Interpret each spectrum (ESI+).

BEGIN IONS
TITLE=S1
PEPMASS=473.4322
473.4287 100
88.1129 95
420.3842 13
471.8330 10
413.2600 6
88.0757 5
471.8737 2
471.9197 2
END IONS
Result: Small ions: 88.1129 C5H14N+. Formula candidates: C27H57N2O4+ 0.08. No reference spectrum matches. It comes off at 180 s.

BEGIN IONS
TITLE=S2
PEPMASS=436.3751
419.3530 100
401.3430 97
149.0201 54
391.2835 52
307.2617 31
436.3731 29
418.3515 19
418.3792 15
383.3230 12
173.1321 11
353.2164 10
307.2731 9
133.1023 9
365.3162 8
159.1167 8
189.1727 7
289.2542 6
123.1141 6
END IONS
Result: Small ions: 173.1321 C13H17+, 159.1167 C12H15+, 133.1023 C10H13+. No formula scored well. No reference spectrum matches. It comes off at 186 s.

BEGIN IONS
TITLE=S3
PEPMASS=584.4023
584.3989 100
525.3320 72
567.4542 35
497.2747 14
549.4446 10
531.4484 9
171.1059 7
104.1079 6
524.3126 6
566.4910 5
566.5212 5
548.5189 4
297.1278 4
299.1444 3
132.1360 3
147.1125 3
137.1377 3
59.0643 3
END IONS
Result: Mass differences fit C3H9N to 525.3320. Small ions: 104.1079 C5H14NO+. No formula scored well. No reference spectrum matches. It comes off at 193 s.

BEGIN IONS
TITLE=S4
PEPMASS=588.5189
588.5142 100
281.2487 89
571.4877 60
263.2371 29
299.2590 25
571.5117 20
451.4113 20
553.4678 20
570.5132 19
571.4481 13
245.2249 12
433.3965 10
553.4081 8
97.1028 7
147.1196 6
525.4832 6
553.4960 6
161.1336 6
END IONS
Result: Mass differences fit H2O to 570.5132. Small ions: 161.1336 C12H17+. No formula scored well. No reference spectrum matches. It comes off at 193 s.

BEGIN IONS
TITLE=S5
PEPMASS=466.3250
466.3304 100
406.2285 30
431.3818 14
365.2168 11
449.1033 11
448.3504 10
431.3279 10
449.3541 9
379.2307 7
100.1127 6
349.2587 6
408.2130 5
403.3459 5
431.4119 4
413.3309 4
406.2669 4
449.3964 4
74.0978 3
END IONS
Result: Small ions: 100.1127 C6H14N+. No formula scored well. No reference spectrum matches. It comes off at 198 s.

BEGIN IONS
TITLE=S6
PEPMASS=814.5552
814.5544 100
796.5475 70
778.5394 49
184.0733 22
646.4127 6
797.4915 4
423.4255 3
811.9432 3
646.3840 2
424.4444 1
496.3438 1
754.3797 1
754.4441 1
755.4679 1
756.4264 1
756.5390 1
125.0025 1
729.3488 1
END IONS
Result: Mass differences fit H2O to 796.5475, 2 H2O to 778.5394. No formula scored well. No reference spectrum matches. It comes off at 204 s.

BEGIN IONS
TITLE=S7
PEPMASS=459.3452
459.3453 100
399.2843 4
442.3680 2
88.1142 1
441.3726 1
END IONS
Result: Tentative composition C29H47O4+. Another ion of the same compound would help confirm this. It comes off at 206 s.

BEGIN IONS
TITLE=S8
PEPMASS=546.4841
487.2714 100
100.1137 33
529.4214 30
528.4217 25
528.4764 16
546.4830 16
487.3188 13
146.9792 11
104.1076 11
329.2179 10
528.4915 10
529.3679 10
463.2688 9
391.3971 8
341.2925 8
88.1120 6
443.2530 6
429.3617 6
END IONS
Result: Mass differences fit H2O to 528.4764. Small ions: 104.1076 C5H14NO+, 88.1120 C5H14N+. No formula scored well. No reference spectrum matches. It comes off at 219 s.

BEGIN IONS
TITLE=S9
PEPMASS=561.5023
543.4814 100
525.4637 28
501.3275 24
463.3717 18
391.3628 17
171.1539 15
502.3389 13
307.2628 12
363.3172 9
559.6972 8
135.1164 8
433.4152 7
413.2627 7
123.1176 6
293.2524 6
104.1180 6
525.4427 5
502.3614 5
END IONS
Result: Small ions: 135.1164 C10H15+, 123.1176 C9H15+, 104.1180 C4H14N3+. No formula scored well. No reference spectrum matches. It comes off at 232 s.

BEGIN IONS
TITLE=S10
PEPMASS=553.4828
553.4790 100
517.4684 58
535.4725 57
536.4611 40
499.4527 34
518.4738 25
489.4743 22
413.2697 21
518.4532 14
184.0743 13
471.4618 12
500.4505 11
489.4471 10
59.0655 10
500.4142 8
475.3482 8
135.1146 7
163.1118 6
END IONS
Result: Mass differences fit NH3 to 536.4611, H2O to 535.4725, 3 H2O to 499.4527. No formula scored well. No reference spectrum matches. It comes off at 234 s.

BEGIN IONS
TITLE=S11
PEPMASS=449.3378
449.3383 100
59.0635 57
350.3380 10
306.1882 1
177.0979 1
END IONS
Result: Tentative composition C29H46NaO2+. Another ion of the same compound would help confirm this. It comes off at 267 s.

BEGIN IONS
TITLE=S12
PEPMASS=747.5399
747.5408 100 C41H77N2NaO6P+ precursor
688.4678 20 C38H68NNaO6P+
564.4744 18
184.0717 7
715.4896 6
564.5038 3
715.5088 2
638.4587 2 C36H65NO6P+
697.5245 1 C37H75N2NaO6P+
503.4536 1 C30H60N2NaO2+
185.0709 1
675.5258 1
616.4058 1
514.4746 1
357.2477 1
END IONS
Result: C41H77N2NaO6P+; most likely C41H77N2O6P as [M+Na]+. No structure assigned. It comes off at 306 s.

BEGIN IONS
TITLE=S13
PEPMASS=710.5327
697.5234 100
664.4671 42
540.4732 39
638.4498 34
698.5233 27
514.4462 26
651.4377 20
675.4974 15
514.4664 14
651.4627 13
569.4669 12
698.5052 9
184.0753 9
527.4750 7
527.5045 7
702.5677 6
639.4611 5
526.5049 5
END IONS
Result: Mass differences fit H2O + NH3 to 675.4974, C3H9N to 651.4627. Formula candidates: C37H77NO9P+ 0.14. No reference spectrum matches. It comes off at 316 s.

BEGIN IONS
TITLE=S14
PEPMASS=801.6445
801.6454 100 C45H90N2O7P+ precursor
184.0729 53 C5H15NO4P+
502.3266 17
599.4878 7
782.5724 5
618.5209 3 C35H73NO5P+
742.5238 3
796.5312 2
661.4201 2
526.3227 2
783.6120 2
600.5048 2
478.3137 2
528.3434 2
743.5530 2
783.5804 2
504.3562 1
124.9991 1
END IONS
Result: Tentative composition C45H90N2O7P+. It comes off at 362 s.

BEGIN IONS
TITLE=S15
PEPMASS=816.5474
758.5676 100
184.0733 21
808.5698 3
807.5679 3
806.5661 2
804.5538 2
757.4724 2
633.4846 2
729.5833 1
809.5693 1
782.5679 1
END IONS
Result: Tentative composition C45H80NNaO8P+. It comes off at 365 s.

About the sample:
Run type: pooled QC
Dataset: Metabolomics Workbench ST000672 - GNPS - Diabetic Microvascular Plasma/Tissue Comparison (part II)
